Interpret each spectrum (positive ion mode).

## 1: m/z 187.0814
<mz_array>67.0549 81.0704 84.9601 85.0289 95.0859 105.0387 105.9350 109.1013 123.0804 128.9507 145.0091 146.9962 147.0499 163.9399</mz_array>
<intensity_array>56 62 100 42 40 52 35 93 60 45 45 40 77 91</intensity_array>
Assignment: No formula scored well. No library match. Elutes at 8.7 min.

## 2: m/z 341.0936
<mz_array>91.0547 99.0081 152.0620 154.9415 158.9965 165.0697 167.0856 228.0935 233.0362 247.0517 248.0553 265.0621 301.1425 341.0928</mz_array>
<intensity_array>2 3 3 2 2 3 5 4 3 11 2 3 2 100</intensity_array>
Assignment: Low-mass fragments fit 167.0856 C13H11+, 99.0081 C4H3O3+. No formula scored well. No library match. Elutes at 8.7 min.

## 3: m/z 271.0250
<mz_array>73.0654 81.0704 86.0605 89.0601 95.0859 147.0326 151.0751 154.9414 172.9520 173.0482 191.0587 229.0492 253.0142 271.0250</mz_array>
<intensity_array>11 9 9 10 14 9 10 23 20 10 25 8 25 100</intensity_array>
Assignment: No formula scored well. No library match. Elutes at 8.7 min.

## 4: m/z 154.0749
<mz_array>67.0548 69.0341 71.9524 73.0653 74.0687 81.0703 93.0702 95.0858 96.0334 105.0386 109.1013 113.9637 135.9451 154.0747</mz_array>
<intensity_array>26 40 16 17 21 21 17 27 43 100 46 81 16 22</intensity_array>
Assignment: Low-mass fragments fit 93.0702 C7H9+. No formula scored well. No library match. Elutes at 9.0 min.

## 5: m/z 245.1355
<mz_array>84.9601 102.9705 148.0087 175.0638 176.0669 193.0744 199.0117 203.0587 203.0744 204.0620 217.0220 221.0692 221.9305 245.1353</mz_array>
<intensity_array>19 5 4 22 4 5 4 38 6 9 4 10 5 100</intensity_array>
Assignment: No formula scored well. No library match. Elutes at 9.0 min.

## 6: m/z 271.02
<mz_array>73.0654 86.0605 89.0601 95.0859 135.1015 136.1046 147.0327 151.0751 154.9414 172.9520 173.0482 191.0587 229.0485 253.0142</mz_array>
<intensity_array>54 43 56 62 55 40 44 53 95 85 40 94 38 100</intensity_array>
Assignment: No formula scored well. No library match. Elutes at 9.0 min.

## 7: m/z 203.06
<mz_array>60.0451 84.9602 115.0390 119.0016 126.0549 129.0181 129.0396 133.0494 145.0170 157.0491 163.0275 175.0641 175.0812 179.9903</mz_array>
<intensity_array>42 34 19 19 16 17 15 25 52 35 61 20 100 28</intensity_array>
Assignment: Low-mass fragments fit 126.0549 C6H8NO2+. No formula scored well. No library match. Elutes at 9.3 min.

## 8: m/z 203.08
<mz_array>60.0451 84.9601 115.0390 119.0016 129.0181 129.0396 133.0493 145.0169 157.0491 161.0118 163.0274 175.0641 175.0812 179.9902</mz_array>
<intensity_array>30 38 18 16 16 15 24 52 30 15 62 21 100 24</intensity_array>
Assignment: Low-mass fragments fit 157.0491 C7H9O4+, 133.0493 C5H9O4+, 129.0181 C5H5O4+. No formula scored well. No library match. Elutes at 9.3 min.

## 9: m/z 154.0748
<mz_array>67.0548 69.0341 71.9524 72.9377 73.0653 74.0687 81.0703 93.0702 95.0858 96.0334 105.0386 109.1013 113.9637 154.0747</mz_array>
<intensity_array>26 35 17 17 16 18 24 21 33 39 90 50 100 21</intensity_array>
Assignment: Low-mass fragments fit 93.0702 C7H9+. No formula scored well. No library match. Elutes at 9.3 min.

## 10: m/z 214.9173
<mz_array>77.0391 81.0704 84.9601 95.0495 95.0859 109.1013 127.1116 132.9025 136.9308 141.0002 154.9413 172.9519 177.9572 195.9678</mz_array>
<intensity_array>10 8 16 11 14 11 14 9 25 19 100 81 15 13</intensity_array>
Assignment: No formula scored well. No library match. Elutes at 9.3 min.

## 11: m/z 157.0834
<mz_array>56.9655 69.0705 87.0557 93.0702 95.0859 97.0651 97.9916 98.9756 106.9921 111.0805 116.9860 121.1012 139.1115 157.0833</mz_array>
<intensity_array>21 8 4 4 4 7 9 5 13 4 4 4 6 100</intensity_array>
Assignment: Low-mass fragments fit 87.0557 C3H7N2O+. No formula scored well. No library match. Elutes at 9.3 min.

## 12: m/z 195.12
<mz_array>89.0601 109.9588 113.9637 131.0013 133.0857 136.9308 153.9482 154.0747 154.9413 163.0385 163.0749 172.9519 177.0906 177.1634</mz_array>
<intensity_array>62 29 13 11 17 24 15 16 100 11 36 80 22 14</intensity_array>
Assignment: No formula scored well. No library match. Elutes at 9.4 min.

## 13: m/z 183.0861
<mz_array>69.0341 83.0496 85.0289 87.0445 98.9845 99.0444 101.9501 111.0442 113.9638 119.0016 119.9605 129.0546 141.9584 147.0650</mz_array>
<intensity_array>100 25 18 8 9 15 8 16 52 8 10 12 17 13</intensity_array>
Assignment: No formula scored well. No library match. Elutes at 9.4 min.

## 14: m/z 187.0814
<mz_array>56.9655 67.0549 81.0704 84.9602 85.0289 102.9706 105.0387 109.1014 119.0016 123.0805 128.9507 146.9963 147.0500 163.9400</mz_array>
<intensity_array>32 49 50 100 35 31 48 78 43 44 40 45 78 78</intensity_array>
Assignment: No formula scored well. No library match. Elutes at 9.4 min.

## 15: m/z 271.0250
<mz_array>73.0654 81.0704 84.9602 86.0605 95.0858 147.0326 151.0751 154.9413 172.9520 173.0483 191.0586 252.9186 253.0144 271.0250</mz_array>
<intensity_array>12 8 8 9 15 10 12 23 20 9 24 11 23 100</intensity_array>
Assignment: Low-mass fragments fit 151.0751 C9H11O2+. No formula scored well. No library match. Elutes at 9.4 min.

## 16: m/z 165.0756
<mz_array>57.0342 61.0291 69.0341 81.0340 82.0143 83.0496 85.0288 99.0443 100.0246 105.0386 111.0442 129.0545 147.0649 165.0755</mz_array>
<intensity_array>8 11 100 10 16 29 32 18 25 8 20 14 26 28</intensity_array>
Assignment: Low-mass fragments fit 147.0649 C6H11O4+, 99.0443 C5H7O2+. No formula scored well. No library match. Elutes at 9.5 min.

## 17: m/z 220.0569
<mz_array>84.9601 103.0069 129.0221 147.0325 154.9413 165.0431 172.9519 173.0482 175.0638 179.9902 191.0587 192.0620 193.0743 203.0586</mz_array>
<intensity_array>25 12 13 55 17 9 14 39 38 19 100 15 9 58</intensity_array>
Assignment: No formula scored well. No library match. Elutes at 9.6 min.

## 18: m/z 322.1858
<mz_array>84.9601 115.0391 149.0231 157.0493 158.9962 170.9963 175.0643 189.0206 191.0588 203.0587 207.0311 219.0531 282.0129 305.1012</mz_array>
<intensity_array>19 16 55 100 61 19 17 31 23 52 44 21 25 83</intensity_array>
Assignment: Low-mass fragments fit 115.0391 C5H7O3+. No formula scored well. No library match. Elutes at 9.6 min.

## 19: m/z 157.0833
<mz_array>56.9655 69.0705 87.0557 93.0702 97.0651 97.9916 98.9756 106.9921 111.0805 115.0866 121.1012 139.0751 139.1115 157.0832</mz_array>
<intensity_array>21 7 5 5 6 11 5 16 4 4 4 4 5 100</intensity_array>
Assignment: Low-mass fragments fit 115.0866 C5H11N2O+, 87.0557 C3H7N2O+. No formula scored well. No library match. Elutes at 9.7 min.

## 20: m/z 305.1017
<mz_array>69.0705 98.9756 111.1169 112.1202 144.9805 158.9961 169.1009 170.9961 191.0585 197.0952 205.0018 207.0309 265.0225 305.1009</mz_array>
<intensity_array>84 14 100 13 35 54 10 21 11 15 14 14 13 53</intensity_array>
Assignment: Low-mass fragments fit 169.1009 C13H13+. No formula scored well. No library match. Elutes at 9.7 min.

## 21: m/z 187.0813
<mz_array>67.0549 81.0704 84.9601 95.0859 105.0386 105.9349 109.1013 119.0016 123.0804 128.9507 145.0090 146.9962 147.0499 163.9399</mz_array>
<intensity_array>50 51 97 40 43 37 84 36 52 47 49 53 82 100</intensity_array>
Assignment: No formula scored well. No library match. Elutes at 9.8 min.

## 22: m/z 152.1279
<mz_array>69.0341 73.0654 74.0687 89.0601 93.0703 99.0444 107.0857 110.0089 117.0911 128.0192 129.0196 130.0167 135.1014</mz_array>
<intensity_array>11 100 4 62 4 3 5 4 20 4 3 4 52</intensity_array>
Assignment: Low-mass fragments fit 135.1014 C6H15O3+. No formula scored well. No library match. Elutes at 9.8 min.

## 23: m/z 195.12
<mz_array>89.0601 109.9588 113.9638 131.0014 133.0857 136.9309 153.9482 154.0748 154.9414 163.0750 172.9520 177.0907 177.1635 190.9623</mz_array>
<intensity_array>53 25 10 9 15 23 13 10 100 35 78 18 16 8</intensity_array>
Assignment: No formula scored well. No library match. Elutes at 9.9 min.

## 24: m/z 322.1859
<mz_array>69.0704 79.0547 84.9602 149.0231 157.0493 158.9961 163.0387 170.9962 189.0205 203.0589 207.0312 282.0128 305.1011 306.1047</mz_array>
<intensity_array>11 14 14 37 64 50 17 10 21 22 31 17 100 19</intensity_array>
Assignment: No formula scored well. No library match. Elutes at 9.9 min.

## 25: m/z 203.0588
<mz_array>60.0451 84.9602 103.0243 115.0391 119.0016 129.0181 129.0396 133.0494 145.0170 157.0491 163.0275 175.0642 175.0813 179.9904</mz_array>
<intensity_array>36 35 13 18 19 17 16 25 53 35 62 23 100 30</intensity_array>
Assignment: No formula scored well. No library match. Elutes at 10.0 min.

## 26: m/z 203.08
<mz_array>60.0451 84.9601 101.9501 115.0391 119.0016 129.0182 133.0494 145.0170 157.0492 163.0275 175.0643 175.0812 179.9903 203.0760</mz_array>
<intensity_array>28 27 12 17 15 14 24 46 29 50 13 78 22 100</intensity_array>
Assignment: Low-mass fragments fit 157.0492 C7H9O4+, 133.0494 C5H9O4+, 129.0182 C5H5O4+. No formula scored well. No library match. Elutes at 10.0 min.

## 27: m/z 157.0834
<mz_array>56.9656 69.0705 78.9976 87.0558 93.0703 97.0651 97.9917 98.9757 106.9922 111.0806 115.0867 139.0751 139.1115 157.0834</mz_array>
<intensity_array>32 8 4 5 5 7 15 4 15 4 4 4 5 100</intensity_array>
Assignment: Low-mass fragments fit 115.0867 C5H11N2O+. No formula scored well. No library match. Elutes at 10.0 min.

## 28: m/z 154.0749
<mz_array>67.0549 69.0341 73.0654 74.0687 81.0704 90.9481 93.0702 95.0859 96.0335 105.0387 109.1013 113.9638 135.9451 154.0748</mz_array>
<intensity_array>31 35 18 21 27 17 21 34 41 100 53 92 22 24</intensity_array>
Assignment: Low-mass fragments fit 93.0702 C7H9+. No formula scored well. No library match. Elutes at 10.0 min.

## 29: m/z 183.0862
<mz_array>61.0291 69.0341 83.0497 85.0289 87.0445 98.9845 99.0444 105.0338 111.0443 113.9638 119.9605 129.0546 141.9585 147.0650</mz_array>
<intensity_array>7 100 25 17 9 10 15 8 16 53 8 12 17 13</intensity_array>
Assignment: No formula scored well. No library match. Elutes at 10.1 min.

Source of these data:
Source: Aspergillus wentii
Mass spectrometer: Q Exactive
Data set: FAC-MS A terreus
MassIVE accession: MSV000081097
